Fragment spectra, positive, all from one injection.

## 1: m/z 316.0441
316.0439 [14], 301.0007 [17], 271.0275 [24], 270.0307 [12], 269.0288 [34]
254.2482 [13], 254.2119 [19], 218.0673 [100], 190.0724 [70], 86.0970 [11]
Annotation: Mass differences fit H3PO4 to 218.0673. By mass alone: 86.0970 C5H12N+. Elutes at 96 s.

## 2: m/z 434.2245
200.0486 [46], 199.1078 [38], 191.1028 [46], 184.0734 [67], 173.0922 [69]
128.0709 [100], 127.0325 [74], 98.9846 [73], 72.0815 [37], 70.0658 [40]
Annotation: By mass alone: 173.0922 C7H13N2O3+, 128.0709 C6H10NO2+, 72.0815 C4H10N+, 70.0658 C4H8N+. Elutes at 93 s.

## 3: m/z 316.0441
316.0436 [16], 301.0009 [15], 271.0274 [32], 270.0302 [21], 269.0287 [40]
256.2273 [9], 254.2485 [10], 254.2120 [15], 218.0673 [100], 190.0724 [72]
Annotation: Mass differences fit H3PO4 to 218.0673. Elutes at 85 s.

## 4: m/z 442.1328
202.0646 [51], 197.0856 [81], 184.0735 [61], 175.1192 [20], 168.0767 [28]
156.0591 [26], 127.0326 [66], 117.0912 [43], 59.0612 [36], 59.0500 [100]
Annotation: By mass alone: 117.0912 C6H13O2+. Elutes at 85 s.

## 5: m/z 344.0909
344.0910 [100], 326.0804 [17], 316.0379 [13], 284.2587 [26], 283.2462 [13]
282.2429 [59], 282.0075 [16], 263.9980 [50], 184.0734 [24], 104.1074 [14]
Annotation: Mass differences fit H2O to 326.0804. By mass alone: 104.1074 C5H14NO+. Elutes at 96 s.

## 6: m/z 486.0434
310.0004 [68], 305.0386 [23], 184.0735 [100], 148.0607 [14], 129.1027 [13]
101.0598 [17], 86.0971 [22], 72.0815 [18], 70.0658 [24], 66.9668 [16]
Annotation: By mass alone: 129.1027 C6H13N2O+, 101.0598 C5H9O2+, 86.0971 C5H12N+, 72.0815 C4H10N+, 70.0658 C4H8N+. Elutes at 95 s.

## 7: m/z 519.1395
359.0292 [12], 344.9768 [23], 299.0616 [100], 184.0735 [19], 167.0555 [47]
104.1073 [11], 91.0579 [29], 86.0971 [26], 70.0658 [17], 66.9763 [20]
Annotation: By mass alone: 104.1073 C5H14NO+, 86.0971 C5H12N+, 70.0658 C4H8N+. Elutes at 93 s.

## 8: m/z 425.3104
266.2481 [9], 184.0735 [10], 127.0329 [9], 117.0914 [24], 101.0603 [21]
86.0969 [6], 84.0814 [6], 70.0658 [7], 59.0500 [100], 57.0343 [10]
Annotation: [M+H]+ of C21H44O8; probably PPG (7), CC(O)COC(C)COC(C)COC(C)COC(C)COC(C)COC(C)CO or a near isomer. Class: Organooxygen compounds. (p = 0.89). Elutes at 95 s.
Annotated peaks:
- 117.0914 C6H13O2+
- 101.0603 C5H9O2+
- 59.0500 C3H7O+
- 57.0343 C3H5O+
Chance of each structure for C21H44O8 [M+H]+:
- PPG (7), CC(O)COC(C)COC(C)COC(C)COC(C)COC(C)COC(C)CO 50%
- CC(O)COCC(C)OCC(C)OCC(C)OCC(C)OCC(C)OCC(C)O 6%
- not listed 44%

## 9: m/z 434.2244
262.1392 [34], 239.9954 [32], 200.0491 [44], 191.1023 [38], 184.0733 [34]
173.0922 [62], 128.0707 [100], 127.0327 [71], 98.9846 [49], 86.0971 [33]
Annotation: By mass alone: 173.0922 C7H13N2O3+, 128.0707 C6H10NO2+, 86.0971 C5H12N+. Elutes at 84 s.

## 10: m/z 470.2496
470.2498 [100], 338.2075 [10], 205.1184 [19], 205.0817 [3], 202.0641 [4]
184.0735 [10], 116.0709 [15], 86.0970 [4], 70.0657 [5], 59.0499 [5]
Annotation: Mass differences fit C5H8O4 to 338.2075. By mass alone: 116.0709 C5H10NO2+, 86.0970 C5H12N+, 70.0657 C4H8N+, 59.0499 C3H7O+. Elutes at 91 s.

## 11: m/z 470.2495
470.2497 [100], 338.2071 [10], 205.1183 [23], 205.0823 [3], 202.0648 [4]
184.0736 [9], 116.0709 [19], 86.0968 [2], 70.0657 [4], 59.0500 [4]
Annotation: Formula candidates: C22H36N3O8+ (score 0.64, explains 75%). Under C22H36N3O8+: assigned ions: 205.1183 C8H17N2O4+, 205.0823 C7H13N2O5+, 116.0709 C5H10NO2+, 86.0968 C5H12N+, 70.0657 C4H8N+, 59.0500 C3H7O+. Elutes at 86 s.

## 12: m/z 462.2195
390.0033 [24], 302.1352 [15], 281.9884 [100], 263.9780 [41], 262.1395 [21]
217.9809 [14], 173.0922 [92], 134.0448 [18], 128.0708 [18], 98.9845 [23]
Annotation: Ion C18H32N5O9+, likely [M+H]+ of C18H31N5O9; structure open. Elutes at 90 s.

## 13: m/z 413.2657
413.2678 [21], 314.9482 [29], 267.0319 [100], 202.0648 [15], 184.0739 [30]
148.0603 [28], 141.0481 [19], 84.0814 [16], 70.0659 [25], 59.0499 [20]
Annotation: By mass alone: 84.0814 C5H10N+, 70.0659 C4H8N+, 59.0499 C3H7O+. Elutes at 96 s.

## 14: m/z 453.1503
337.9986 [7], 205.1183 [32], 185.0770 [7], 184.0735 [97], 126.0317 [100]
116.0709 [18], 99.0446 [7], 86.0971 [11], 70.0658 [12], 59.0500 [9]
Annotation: By mass alone: 116.0709 C5H10NO2+, 99.0446 C5H7O2+, 86.0971 C5H12N+, 70.0658 C4H8N+. Elutes at 92 s.

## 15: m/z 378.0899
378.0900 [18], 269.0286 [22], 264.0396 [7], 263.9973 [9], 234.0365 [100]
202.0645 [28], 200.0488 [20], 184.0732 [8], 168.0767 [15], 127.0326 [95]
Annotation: Ion C12H20N5O5S2+, likely [M+H]+ of C12H19N5O5S2; structure open. (p = 0.80). Elutes at 88 s.
Annotated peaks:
- 378.0900 precursor
- 234.0365 C7H12N3O2S2+ (C5H8N2O3 lost)
- 202.0645 C7H12N3O2S+ (C5H8N2O3S lost)
- 200.0488 C7H10N3O2S+ (C5H10N2O3S lost)
- 184.0732 C7H10N3O3+ (C5H10N2O2S2 lost)
- 168.0767 C7H10N3O2+
- 127.0326 C5H7N2S+
Chance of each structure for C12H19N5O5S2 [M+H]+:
- Cn1cnc(SSCC(N)C(=O)NCC(=O)O)c1CC(N)C(=O)O (in silico) 16%
- not listed 84%

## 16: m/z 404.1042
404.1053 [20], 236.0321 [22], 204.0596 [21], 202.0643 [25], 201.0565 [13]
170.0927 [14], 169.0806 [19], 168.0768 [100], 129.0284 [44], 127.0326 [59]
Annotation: By mass alone: 170.0927 C7H12N3O2+, 168.0768 C7H10N3O2+. Elutes at 85 s.

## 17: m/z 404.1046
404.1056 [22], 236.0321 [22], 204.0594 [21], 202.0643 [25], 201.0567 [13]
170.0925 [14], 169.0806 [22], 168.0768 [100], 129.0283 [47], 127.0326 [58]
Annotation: By mass alone: 170.0925 C7H12N3O2+, 168.0768 C7H10N3O2+. Elutes at 91 s.

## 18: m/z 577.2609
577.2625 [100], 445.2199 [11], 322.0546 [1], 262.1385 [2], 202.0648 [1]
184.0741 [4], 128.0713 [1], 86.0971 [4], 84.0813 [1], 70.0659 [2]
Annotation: Mass differences fit C5H8O4 to 445.2199. By mass alone: 128.0713 C6H10NO2+, 86.0971 C5H12N+, 84.0813 C5H10N+, 70.0659 C4H8N+. Elutes at 86 s.

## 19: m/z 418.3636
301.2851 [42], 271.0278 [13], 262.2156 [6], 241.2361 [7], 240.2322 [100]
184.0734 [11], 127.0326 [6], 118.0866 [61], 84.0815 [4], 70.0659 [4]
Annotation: By mass alone: 118.0866 C5H12NO2+. Formula candidates: C22H48N3O4+ (score 0.38, explains 74%). Elutes at 97 s.

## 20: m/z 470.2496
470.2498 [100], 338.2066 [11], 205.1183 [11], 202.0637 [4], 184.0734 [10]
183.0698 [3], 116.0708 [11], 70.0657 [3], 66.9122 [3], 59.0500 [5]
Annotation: By mass alone: 116.0708 C5H10NO2+, 70.0657 C4H8N+. Elutes at 97 s.

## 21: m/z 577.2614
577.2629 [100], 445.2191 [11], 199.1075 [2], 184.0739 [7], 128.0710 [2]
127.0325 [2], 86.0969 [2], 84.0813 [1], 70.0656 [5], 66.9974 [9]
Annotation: By mass alone: 128.0710 C6H10NO2+, 86.0969 C5H12N+, 84.0813 C5H10N+, 70.0656 C4H8N+. Elutes at 98 s.

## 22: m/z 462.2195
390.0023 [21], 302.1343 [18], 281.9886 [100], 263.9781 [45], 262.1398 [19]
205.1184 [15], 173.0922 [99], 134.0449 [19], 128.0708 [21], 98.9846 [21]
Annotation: Ion C18H32N5O9+, likely [M+H]+ of C18H31N5O9; structure open. Class: Carboxylic acids and derivatives. (p = 0.96). Elutes at 84 s.
Annotated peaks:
- 262.1398 C10H20N3O5+
- 205.1184 C8H17N2O4+
- 173.0922 C7H13N2O3+
- 134.0449 C4H8NO4+
- 128.0708 C6H10NO2+
Chance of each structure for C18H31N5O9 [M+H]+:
- Ala-gamma-Glu-meso-Dap-Ala, CC(N)C(=O)NC(CCC(=O)NC(CCCC(N)C(=O)O)C(=O)NC(C)C(=O)O)C(=O)O 49%
- not listed 51%

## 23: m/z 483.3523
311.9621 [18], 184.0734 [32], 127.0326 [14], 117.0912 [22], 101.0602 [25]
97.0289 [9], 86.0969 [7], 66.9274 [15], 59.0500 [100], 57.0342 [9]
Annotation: By mass alone: 117.0912 C6H13O2+, 101.0602 C5H9O2+, 97.0289 C5H5O2+, 86.0969 C5H12N+, 57.0342 C3H5O+. Elutes at 96 s.

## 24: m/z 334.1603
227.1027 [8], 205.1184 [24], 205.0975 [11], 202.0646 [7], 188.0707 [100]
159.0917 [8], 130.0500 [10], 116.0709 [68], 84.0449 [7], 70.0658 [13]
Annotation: Tentative composition C13H24N3O7+. (p = 0.64). Elutes at 95 s.
Annotated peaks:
- 227.1027 C10H15N2O4+ (C3H9NO3 lost)
- 205.1184 C8H17N2O4+ (C5H7NO3 lost)
- 205.0975 C11H13N2O2+ (C2H11NO5 lost)
- 188.0707 C11H10NO2+ (C2H14N2O5 lost)
- 159.0917 C10H11N2+ (C3H13NO7 lost)
- 130.0500 C5H8NO3+
- 116.0709 C5H10NO2+
- 84.0449 C4H6NO+
- 70.0658 C4H8N+

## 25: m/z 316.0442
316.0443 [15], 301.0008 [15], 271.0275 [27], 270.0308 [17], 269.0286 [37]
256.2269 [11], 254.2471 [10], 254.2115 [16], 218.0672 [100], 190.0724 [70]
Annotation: Mass differences fit H3PO4 to 218.0672. Elutes at 90 s.

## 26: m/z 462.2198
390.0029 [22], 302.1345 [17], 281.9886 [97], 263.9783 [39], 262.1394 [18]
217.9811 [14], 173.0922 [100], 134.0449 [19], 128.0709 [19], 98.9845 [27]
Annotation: Ion C18H32N5O9+, likely [M+H]+ of C18H31N5O9; structure open. Elutes at 96 s.

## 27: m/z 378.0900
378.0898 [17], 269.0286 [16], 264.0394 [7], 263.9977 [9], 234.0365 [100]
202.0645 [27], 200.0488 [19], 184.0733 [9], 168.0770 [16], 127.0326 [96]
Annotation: Ion C12H20N5O5S2+, likely [M+H]+ of C12H19N5O5S2; structure open. (p = 0.80). Elutes at 93 s.
Annotated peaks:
- 378.0898 precursor
- 234.0365 C7H12N3O2S2+ (C5H8N2O3 lost)
- 202.0645 C7H12N3O2S+ (C5H8N2O3S lost)
- 200.0488 C7H10N3O2S+ (C5H10N2O3S lost)
- 168.0770 C7H10N3O2+
- 127.0326 C5H7N2S+
Chance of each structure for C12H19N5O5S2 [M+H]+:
- Cn1cnc(SSCC(N)C(=O)NCC(=O)O)c1CC(N)C(=O)O (in silico) 16%
- not listed 84%

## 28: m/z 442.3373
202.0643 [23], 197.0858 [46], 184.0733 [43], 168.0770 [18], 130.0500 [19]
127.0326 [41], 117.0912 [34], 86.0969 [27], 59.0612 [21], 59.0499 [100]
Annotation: By mass alone: 168.0770 C7H10N3O2+, 130.0500 C5H8NO3+, 117.0912 C6H13O2+, 86.0969 C5H12N+. Elutes at 98 s.

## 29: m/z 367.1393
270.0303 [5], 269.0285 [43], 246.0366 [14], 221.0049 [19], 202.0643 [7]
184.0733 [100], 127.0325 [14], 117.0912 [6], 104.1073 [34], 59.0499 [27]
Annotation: The ion at 184.0733 would be the monomer if this is a proton-bound dimer. By mass alone: 117.0912 C6H13O2+, 104.1073 C5H14NO+. Elutes at 92 s.

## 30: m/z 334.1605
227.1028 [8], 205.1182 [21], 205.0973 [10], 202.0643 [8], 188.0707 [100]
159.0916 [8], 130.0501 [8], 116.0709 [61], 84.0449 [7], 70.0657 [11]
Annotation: Tentative composition C13H24N3O7+. (p = 0.64). Elutes at 87 s.
Annotated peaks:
- 227.1028 C10H15N2O4+ (C3H9NO3 lost)
- 205.1182 C8H17N2O4+ (C5H7NO3 lost)
- 205.0973 C11H13N2O2+ (C2H11NO5 lost)
- 188.0707 C11H10NO2+ (C2H14N2O5 lost)
- 159.0916 C10H11N2+ (C3H13NO7 lost)
- 130.0501 C5H8NO3+
- 116.0709 C5H10NO2+
- 84.0449 C4H6NO+
- 70.0657 C4H8N+

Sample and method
Species: Bathymodiolus childressi
Mass spectrometer: Q Exactive
Preparation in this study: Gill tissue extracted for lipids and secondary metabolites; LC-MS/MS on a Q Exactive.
Material: gill tissue
Project: Bathymodiolus comp
